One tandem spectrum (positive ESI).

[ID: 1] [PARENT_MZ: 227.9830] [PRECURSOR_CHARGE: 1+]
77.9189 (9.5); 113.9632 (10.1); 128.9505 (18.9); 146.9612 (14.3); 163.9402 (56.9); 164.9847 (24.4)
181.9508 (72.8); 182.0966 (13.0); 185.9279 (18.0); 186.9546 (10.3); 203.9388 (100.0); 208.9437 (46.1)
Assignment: Reads as inorganic or metal-containing ion. (p = 0.80). Eluted at 825 s.

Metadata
Instrument: Q Exactive
This injection: method: LC-MS/MS, Q Exactive, DDA; run type: blank
Dataset: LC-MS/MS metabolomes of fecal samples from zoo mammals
